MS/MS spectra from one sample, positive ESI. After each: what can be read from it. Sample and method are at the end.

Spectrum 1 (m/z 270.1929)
Dominant, over 50%: [270.1927 [C12H24N5O2+ precursor]]
Major, 20 to 50%: [211.1449 [C11H19N2O2+ (loss of CH5N3)]]
Minor, 5 to 20%: [183.1496 [C10H19N2O+ (loss of C2H5N3O)] 98.0605 [C5H8NO+ (loss of C7H16N4O)] 86.0964 [C5H12N+ (loss of C7H12N4O2)] 253.1660 [C12H21N4O2+ (loss of NH3)] 138.1284 [C9H16N+ (loss of C3H8N4O2)]]
Trace, up to 5%: [212.1456 166.1220 [C10H16NO+ (loss of C2H8N4O)] 141.1016 [C7H13N2O+ (loss of C5H11N3O)] 84.0804 [C5H10N+ (loss of C7H14N4O2)] 129.1038 254.1658 110.0701]
[M+H]+ of C12H23N5O2; a weak lead is cyclo(L-Leu-Arg), CC(C)CC1NC(=O)C(CCCNC(=N)N)NC1=O or something close to it. Elutes at 1.6 min.
Candidates for C12H23N5O2 [M+H]+, with the chance of each: cyclo(L-Leu-Arg), CC(C)CC1NC(=O)C(CCCNC(=N)N)NC1=O 0.44 | CCC(C)C1NC(=O)C(CCCNC(=N)N)NC1=O (in silico) 0.07 | something else 0.49

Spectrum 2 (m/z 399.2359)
Dominant, over 50%: [399.2364 [C17H31N6O5+ precursor]]
Minor, 5 to 20%: [158.0922 [C6H12N3O2+] 86.0960 [C5H12N+] 197.1289 [C10H17N2O2+] 175.1183 [C6H15N4O2+] 116.0713 [C5H10NO2+]]
Trace, up to 5%: [382.2067 129.0668 [C5H9N2O2+] 84.0804 [C5H10N+] 392.7151 112.0849 115.0885 84.0436 157.0967 [C7H13N2O2+]]
Likely Pyroglutamylisoleucylarginine, CCC(C)C(NC(=O)C1CCC(=O)N1)C(=O)NC(CCCN=C(N)N)C(=O)O or a close isomer (C17H30N6O5, [M+H]+). Class: Polypeptides. Elutes at 1.8 min.
Candidates for C17H30N6O5 [M+H]+, with the chance of each: CC(C)CC(NC(=O)C1CCC(=O)N1)C(=O)NC(CCCN=C(N)N)C(=O)O 0.13 | Pyroglutamylisoleucylarginine, CCC(C)C(NC(=O)C1CCC(=O)N1)C(=O)NC(CCCN=C(N)N)C(=O)O 0.08 | something else 0.79

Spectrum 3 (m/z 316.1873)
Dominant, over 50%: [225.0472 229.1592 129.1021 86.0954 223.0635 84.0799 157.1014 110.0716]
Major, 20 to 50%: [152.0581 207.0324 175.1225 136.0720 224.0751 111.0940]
Tentative composition C14H26N3O5+. This spectrum alone may not be enough to confirm it. Elutes at 1.9 min.

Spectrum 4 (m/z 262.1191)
Dominant, over 50%: [188.0704 [C11H10NO2+ (loss of C2H6N2O)] 205.0982 [C11H13N2O2+ (loss of C2H3NO)] 86.0961 [C5H12N+ (loss of C8H4N2O3)]]
Major, 20 to 50%: [132.0800 [C9H10N+ (loss of C4H6N2O3)] 84.0806 [C5H10N+ (loss of C8H6N2O3)] 146.0595 [C9H8NO+ (loss of C4H8N2O2)] 262.1189 [C13H16N3O3+ precursor] 216.1135 [C12H14N3O+ (loss of CH2O2)] 136.0759 [C8H10NO+ (loss of C5H6N2O2)] 130.0655 [C9H8N+ (loss of C4H8N2O3)] 129.1031 159.0913 [C10H11N2+ (loss of C3H5NO3)] 110.0708 [C5H8N3+ (loss of C8H8O3)]]
Minor, 5 to 20%: [144.0812 [C10H10N+ (loss of C3H6N2O3)]]
[M+H]+ of C13H15N3O3; a weak lead is Glycyl-tryptophan, NCC(=O)NC(Cc1c[nH]c2ccccc12)C(=O)O or something close to it. Elutes at 2.2 min.
Candidates for C13H15N3O3 [M+H]+, with the chance of each: Glycyl-tryptophan, NCC(=O)NC(Cc1c[nH]c2ccccc12)C(=O)O 0.66 | something else 0.34

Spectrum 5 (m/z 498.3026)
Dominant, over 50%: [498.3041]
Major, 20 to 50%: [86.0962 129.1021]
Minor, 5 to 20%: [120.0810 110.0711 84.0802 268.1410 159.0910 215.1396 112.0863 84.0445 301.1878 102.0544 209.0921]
Fragments with one fitting formula: 120.0810 C8H10N+, 112.0863 C5H10N3+, 110.0711 C5H8N3+, 102.0544 C4H8NO2+, 86.0962 C5H12N+, 84.0802 C5H10N+, 84.0445 C4H6NO+. Often a marker: 120.0810 (phenylalanine immonium), 110.0711 (histidine immonium), 86.0962 (leucine or isoleucine immonium); isomers are possible. No formula scored well. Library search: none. Elutes at 2.5 min.

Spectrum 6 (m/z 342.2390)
Dominant, over 50%: [229.1549 [C11H21N2O3+ (loss of C6H11NO)] 86.0960 [C5H12N+]]
Major, 20 to 50%: [84.0801 [C5H10N+] 342.2411 [C17H32N3O4+ precursor]]
Minor, 5 to 20%: [183.1509 120.0812 [C8H10N+] 199.1807 [C11H23N2O+ (loss of C6H9NO3)] 230.1571 156.0789 227.1754 [C12H23N2O2+ (loss of C5H9NO2)] 211.1425 110.0707 [C5H8N3+] 129.1027 [C6H13N2O+] 340.1963]
Likely diprotin A, CCC(C)C(N)C(=O)N1CCCC1C(=O)NC(C(=O)O)C(C)CC or a close isomer (C17H31N3O4, [M+H]+). Elutes at 2.6 min.
Candidates for C17H31N3O4 [M+H]+, with the chance of each: diprotin A, CCC(C)C(N)C(=O)N1CCCC1C(=O)NC(C(=O)O)C(C)CC 0.31 | Leu-Pro-Ile, CCC(C)C(NC(=O)C1CCCN1C(=O)C(N)CC(C)C)C(=O)O 0.06 | Ile-Pro-Leu, CCC(C)C(N)C(=O)N1CCCC1C(=O)NC(CC(C)C)C(=O)O 0.04 | Leu-Pro-Leu, CC(C)CC(N)C(=O)N1CCCC1C(=O)NC(CC(C)C)C(=O)O 0.03 | something else 0.56

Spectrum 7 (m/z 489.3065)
Dominant, over 50%: [86.0963 [C5H12N+]]
Major, 20 to 50%: [489.3072 [C26H41N4O5+ precursor] 211.1455 [C11H19N2O2+] 120.0805 [C8H10N+] 376.2231 [C20H30N3O4+ (loss of C6H11NO)] 183.1485 [C10H19N2O+]]
Minor, 5 to 20%: [229.1535 263.1404 [C14H19N2O3+] 159.0925 [C10H11N2+] 279.1662 [C10H23N4O5+] 166.0867 [C9H12NO2+] 132.0811 [C9H10N+] 184.1522 325.2298 [C21H29N2O+ (loss of C5H12N2O4)]]
Ion C26H41N4O5+, likely [M+H]+ of C26H40N4O5; structure open. Elutes at 2.9 min.

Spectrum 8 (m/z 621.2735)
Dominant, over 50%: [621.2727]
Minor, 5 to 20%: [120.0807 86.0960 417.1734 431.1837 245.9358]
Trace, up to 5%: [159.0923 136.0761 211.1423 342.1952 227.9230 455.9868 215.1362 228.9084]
Fragments with one fitting formula: 120.0807 C8H10N+, 86.0960 C5H12N+. Often a marker: 120.0807 (phenylalanine immonium), 86.0960 (leucine or isoleucine immonium); isomers are possible. No formula scored well. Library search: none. Elutes at 2.9 min.

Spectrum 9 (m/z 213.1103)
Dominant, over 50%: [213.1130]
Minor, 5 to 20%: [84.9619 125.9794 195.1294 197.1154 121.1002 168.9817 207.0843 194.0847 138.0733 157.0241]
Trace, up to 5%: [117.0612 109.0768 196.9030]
Fragments with one fitting formula: 109.0768 C6H9N2+. No formula scored well. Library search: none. Elutes at 2.9 min.

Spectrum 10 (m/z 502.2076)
Dominant, over 50%: [120.0794 86.0963 [C5H12N+] 188.0712 [C11H10NO2+] 205.0968 [C11H13N2O2+]]
Major, 20 to 50%: [159.0924 [C10H11N2+] 170.0596 [C11H8NO+] 132.0818 [C9H10N+] 130.0642 125.0676 206.0953 [C12H14O3+•]]
Minor, 5 to 20%: [146.0583 84.0433 144.0809 [C10H10N+] 327.1416]
Ion C27H28N5O5+, likely [M+H]+ of C27H27N5O5; structure open. Elutes at 3.0 min.
Candidates for C27H27N5O5 [M+H]+, with the chance of each: O=C1CCC(C(=O)NC(Cc2c[nH]c3ccccc23)C(=O)NC(Cc2c[nH]c3ccccc23)C(=O)O)N1 (in silico) 0.14 | something else 0.86

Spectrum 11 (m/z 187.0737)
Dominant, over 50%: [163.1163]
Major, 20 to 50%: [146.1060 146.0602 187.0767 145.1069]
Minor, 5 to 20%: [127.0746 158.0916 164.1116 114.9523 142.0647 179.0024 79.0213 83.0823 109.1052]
The ion is C10H12NaO2+. Another ion of the same compound would help confirm this. Some main peaks are unassigned, so the spectrum may be mixed. Elutes at 3.0 min.

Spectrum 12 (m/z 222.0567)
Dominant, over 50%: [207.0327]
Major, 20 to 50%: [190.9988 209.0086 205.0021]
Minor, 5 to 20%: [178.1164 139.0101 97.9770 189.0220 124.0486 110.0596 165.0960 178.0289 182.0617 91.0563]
The ion is C9H13NNaO2S+. Another ion of the same compound would help confirm this. Some main peaks are unassigned, so the spectrum may be mixed. Elutes at 3.2 min.

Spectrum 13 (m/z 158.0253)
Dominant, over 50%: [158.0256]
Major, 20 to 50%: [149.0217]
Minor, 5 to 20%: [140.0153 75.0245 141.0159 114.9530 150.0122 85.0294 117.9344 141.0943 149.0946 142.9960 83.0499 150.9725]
Neutral losses: H2O to 140.0153. Fragments with one fitting formula: 83.0499 C5H7O+. No formula scored well. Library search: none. Elutes at 3.7 min.

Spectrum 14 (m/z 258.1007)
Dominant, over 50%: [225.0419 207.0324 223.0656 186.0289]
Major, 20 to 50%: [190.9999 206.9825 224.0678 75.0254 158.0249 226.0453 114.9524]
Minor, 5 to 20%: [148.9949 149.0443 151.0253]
Likely siloxane background ion. Elutes at 3.8 min.

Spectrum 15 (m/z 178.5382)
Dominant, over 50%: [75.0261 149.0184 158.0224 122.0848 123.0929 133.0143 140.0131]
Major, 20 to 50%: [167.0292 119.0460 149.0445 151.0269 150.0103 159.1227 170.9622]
No formula scored well. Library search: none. Elutes at 3.8 min.

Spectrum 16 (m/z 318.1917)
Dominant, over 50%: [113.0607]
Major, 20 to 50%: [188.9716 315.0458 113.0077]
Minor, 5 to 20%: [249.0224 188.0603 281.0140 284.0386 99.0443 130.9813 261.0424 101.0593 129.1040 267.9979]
Tentative composition C15H28NO6+. Some main peaks are unassigned, so the spectrum may be mixed. Elutes at 4.0 min.

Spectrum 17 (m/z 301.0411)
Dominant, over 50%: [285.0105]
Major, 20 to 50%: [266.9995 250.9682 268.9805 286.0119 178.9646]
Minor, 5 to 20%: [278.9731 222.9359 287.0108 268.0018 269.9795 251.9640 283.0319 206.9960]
Tentative formulas, best first: C9H17O7S2+, score 0.09. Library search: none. Elutes at 4.1 min.

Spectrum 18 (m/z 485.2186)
Dominant, over 50%: [129.0547 [C6H9O3+]]
Major, 20 to 50%: [263.1276 [C15H19O4+]]
Minor, 5 to 20%: [173.0972 [C12H13O+] 130.0564 209.1187 [C12H17O3+] 135.0832 191.1048 137.0568]
Trace, up to 5%: [183.0673 264.1343 192.1125 283.1195 148.9916 124.0831]
Ion C27H33O8+, likely [M+H]+ of C27H32O8; structure open. Class: Benzene and substituted derivatives. Elutes at 4.3 min.
Candidates for C27H32O8 [M+H]+, with the chance of each: C=CC(=O)OCC(O)COc1ccc(C(C)(C)c2ccc(OCC(O)COC(=O)C=C)cc2)cc1 0.38 | C=CC(=O)OCC(O)COc1ccc(C(CC)c2ccc(OCC(O)COC(=O)C=C)cc2)cc1 0.14 | C=CC(=O)OCC(O)COc1cccc(C(C)(C)c2cccc(OCC(O)COC(=O)C=C)c2)c1 0.04 | something else 0.44

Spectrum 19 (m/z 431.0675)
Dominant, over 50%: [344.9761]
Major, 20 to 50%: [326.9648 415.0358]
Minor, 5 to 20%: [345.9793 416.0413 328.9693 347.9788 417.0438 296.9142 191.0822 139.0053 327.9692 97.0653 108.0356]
Fragments with one fitting formula: 97.0653 C6H9O+. No formula scored well. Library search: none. Elutes at 4.4 min.

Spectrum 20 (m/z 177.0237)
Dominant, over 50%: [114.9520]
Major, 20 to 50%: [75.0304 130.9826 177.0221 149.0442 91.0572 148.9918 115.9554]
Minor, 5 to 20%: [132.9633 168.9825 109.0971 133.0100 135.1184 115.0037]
Neutral losses: C2H4 to 148.9918, C2H6O to 130.9826. Fragments with one fitting formula: 115.0037 C4H3O4+. No formula scored well. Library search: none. Elutes at 4.6 min.

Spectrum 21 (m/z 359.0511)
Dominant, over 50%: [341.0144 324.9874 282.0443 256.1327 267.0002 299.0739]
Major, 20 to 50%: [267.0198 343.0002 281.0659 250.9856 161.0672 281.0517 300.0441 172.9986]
No formula scored well. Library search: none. Elutes at 4.7 min.

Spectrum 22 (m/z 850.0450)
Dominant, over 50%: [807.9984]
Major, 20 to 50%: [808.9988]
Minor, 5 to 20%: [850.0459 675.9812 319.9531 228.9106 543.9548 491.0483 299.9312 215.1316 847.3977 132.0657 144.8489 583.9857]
Neutral losses: C3H6 to 807.9984. Fragments with one fitting formula: 132.0657 C5H10NO3+. No formula scored well. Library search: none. Elutes at 4.8 min.

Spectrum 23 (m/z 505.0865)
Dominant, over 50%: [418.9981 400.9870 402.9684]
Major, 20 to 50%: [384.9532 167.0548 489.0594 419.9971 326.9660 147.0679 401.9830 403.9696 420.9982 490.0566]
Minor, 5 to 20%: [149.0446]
No formula scored well. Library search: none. Elutes at 5.1 min.

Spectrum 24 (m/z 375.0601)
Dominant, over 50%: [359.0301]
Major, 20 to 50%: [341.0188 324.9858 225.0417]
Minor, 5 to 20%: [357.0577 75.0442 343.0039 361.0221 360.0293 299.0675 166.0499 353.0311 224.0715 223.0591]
Fragments with one fitting formula: 75.0442 C3H7O2+. No formula scored well. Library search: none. Elutes at 5.2 min.

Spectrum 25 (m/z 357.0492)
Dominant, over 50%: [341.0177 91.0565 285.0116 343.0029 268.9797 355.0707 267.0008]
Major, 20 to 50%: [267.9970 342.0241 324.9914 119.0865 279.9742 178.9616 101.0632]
Fragments with one fitting formula: 119.0865 C9H11+. No formula scored well. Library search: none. Elutes at 5.4 min.

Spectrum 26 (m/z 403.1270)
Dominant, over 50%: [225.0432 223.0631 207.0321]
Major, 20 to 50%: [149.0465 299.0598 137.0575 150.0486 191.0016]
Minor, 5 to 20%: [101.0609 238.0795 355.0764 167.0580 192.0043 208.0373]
Neutral losses: C6H12O6 to 223.0631. Fragments with one fitting formula: 101.0609 C5H9O2+. No formula scored well. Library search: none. Elutes at 5.8 min.

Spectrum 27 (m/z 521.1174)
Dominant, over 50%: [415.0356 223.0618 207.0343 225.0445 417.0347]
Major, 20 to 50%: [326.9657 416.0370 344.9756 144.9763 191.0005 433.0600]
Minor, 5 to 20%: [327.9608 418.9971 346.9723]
Likely siloxane background ion. A better scan would help confirm this. Elutes at 6.2 min.

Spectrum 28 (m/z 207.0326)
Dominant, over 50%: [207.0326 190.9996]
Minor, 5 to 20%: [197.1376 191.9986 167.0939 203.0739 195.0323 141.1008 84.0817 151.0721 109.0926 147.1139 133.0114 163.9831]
No formula scored well. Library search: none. Elutes at 6.4 min.

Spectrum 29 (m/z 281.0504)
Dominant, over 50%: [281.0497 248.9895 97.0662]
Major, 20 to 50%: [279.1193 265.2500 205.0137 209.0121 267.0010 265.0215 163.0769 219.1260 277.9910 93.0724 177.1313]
No formula scored well. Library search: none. Elutes at 6.9 min.

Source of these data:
Source: Eggerthella lenta
Acquired on: maXis
Preparation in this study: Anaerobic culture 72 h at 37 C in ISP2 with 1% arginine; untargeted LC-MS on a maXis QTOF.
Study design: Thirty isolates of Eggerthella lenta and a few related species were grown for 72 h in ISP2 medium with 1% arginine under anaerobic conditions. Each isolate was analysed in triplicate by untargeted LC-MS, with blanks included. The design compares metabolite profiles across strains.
Time: 72 h
Method: maXis
Strain: A2
Setting: anaerobic, 37 C
Medium: ISP2 with 1% arginine
Study: UCSF E lenta cultures of 30 isolates
Repository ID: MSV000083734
